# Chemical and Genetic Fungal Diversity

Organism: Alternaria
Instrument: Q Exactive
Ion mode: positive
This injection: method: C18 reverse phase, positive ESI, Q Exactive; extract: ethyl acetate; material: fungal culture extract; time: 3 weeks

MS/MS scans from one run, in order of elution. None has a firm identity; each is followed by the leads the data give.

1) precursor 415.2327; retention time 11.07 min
strong (>30%): 58.0653 [C3H8N+] 200.0915 [C9H14NO4+] 312.1697 [C18H22N3O2+ (C4H9NO2 lost)] 398.2679
medium (5-30%): 119.0854 [C9H11+] 132.0804 [C9H10N+] 168.1014 [C9H14NO2+] 171.1487 [C9H19N2O+] 189.1020 [C11H13N2O+] 199.1438 [C10H19N2O2+] 214.1070 [C10H16NO4+] 215.1105 217.0968 [C12H13N2O2+ (C10H18N2O2 lost)] 238.1549 [C12H20N3O2+ (C10H11NO2 lost)] 256.1803 [C16H22N3+ (C6H9NO4 lost)] 302.1492 [C16H20N3O3+ (C6H11NO lost)] 330.1805 [C18H24N3O3+ (C4H7NO lost)] 415.2342 [precursor]
Call: Likely Tentoxin, CC(C)CC1NC(=O)C(C)N(C)C(=O)CNC(=O)C(=Cc2ccccc2)N(C)C1=O or a close isomer (C22H30N4O4, [M+H]+).
Chance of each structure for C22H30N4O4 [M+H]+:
- Tentoxin, CC(C)CC1NC(=O)C(C)N(C)C(=O)CNC(=O)C(=Cc2ccccc2)N(C)C1=O 71%
- CC(C)CC1NC(=O)C(=Cc2ccccc2)N(C)C(=O)CNC(=O)C(C)N(C)C1=O 3%
- something else 26%

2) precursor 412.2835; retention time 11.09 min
strong (>30%): 182.1172 [C10H16NO2+] 214.1069 412.2834 [precursor]
medium (5-30%): 143.0853 [C11H11+] 170.1172 [C9H16NO2+] 196.0965 [C10H14NO3+] 196.1329 [C11H18NO2+] 213.1633 [C16H21+ (C10H17NO3 lost)] 215.1105 217.1945 [C16H25+ (C10H13NO3 lost)] 224.1642 [C13H22NO2+ (C13H16O lost)] 225.1634 [C17H21+ (C9H17NO3 lost)] 231.1739 [C16H23O+ (C10H15NO2 lost)] 384.2885 [C25H38NO2+ (CO lost)] 394.2730 [C26H36NO2+ (H2O lost)] 395.2758
weak (<5%): 109.1010 [C8H13+] 183.1202
Call: Composition C26H38NO3+; not identified further. Class: Prenol lipids.

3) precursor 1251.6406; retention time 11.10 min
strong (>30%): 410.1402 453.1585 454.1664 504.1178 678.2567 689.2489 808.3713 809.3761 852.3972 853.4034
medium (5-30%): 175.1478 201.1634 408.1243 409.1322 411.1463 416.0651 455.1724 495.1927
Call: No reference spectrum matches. No formula scored well.

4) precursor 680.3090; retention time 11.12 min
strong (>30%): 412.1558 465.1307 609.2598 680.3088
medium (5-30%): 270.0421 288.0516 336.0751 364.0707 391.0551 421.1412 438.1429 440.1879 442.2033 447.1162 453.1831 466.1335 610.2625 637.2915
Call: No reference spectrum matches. No formula scored well.

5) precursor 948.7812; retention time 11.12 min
strong (>30%): 67.0542 [C5H7+] 69.0698 [C5H9+] 81.0697 [C6H9+] 83.0853 [C6H11+] 93.0697 [C7H9+] 95.0853 [C7H11+] 97.1010 [C7H13+] 107.0853 [C8H11+] 109.1009 [C8H13+] 121.1009 [C9H13+] 135.1165 [C10H15+] 335.2185 491.3715 [C30H51O5+] 493.3875 [C30H53O5+] 531.4028 [C33H55O5+] 533.4188 [C33H57O5+] 601.5174 [C39H69O4+] 615.4955 [C39H67O5+]
Call: Ion formula probably C57H106NO9+.

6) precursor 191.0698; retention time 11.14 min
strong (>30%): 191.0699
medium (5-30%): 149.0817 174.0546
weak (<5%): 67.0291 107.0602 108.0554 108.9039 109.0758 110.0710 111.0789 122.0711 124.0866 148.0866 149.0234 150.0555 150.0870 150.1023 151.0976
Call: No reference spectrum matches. No formula scored well. Fragments with one fitting formula: 122.0711 C6H8N3+, 110.0710 C5H8N3+, 109.0758 C6H9N2+, 67.0291 C3H3N2+.

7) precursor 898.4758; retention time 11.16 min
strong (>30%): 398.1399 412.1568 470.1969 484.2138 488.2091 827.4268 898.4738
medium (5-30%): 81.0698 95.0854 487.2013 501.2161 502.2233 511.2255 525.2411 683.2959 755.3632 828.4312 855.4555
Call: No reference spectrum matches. No formula scored well. Fragments with one fitting formula: 95.0854 C7H11+, 81.0698 C6H9+.

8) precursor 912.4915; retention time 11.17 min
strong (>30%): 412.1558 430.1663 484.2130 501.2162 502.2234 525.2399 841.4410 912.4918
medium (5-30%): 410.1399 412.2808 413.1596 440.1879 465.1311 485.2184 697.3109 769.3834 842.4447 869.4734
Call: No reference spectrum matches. No formula scored well.

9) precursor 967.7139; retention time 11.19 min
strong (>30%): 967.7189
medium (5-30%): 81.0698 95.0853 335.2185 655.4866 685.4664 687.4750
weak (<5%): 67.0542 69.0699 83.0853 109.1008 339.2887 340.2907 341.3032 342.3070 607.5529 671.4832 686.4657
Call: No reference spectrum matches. No formula scored well. Fragments with one fitting formula: 109.1008 C8H13+, 95.0853 C7H11+, 83.0853 C6H11+, 81.0698 C6H9+, 69.0699 C5H9+, 67.0542 C5H7+.

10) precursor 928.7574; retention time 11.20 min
strong (>30%): 67.0542 [C5H7+] 81.0697 [C6H9+] 93.0697 [C7H9+] 95.0853 [C7H11+] 107.0854 [C8H11+] 109.1010 [C8H13+] 121.1010 [C9H13+] 133.1008 [C10H13+] 135.1165 [C10H15+] 277.2154 [C18H29O2+] 599.5022 [C39H67O4+] 613.4796 [C39H65O5+] 769.5928
medium (5-30%): 119.0853 [C9H11+] 147.1166 [C11H15+] 161.1322 [C12H17+] 489.3574 [C30H49O5+] 615.4956 [C39H67O5+]
Call: Ion formula probably C57H102NO8+.

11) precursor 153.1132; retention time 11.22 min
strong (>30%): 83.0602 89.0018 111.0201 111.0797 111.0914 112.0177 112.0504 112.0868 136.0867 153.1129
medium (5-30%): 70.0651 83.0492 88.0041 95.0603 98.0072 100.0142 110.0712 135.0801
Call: Composition C7H13N4+; not identified further.

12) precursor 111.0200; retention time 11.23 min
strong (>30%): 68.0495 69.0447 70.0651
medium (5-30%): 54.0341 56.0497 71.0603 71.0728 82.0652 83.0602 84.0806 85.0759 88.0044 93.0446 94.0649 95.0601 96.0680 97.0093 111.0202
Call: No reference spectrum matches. No formula scored well.

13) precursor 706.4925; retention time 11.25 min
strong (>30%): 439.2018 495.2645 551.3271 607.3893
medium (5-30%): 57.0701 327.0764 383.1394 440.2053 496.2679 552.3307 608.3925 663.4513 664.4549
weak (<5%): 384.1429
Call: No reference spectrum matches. Candidate ion formulas, none certain: C46H64N3O3+ (score 0.33, explains 69%). Fragments with one fitting formula: 57.0701 C4H9+.

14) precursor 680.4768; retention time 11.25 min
strong (>30%): 439.2019 [C26H32O4P+] 495.2645 [C30H40O4P+ (C12H27N lost)] 551.3273 [C34H48O4P+ (C8H19N lost)] 607.3895 [C38H56O4P+ (C4H11N lost)] 663.4514 [C42H64O4P+ (NH3 lost)]
medium (5-30%): 57.0701 [C4H9+] 383.1396 [C22H24O4P+] 440.2050 496.2680 552.3309 608.3928 664.4547
weak (<5%): 327.0764 [C18H16O4P+]
Call: Likely Tris(2,4-di-tert-butylphenyl)phosphate, CC(C)(C)c1ccc(OP(=O)(Oc2ccc(C(C)(C)C)cc2C(C)(C)C)Oc2ccc(C(C)(C)C)cc2C(C)(C)C)c(C(C)(C)C)c1 (C42H63O4P, [M+NH4]+). Class: Organic phosphoric acids and derivatives.
Chance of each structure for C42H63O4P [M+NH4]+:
- Tris(2,4-di-tert-butylphenyl)phosphate, CC(C)(C)c1ccc(OP(=O)(Oc2ccc(C(C)(C)C)cc2C(C)(C)C)Oc2ccc(C(C)(C)C)cc2C(C)(C)C)c(C(C)(C)C)c1 86%
- something else 14%

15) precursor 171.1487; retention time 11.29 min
strong (>30%): 72.0443 [C3H6NO+ (C6H13N lost)] 89.0708 [C3H9N2O+ (C6H10 lost)] 171.1488 [precursor]
medium (5-30%): 83.0854 [C6H11+ (C3H8N2O lost)]
weak (<5%): 55.0545 130.1588
Call: [M+H]+ of C9H18N2O; best candidate, uncertain: 3-Cyclohexyl-1,1-dimethylurea, CN(C)C(=O)NC1CCCCC1.
Chance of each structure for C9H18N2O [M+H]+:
- 3-Cyclohexyl-1,1-dimethylurea, CN(C)C(=O)NC1CCCCC1 53%
- something else 47%
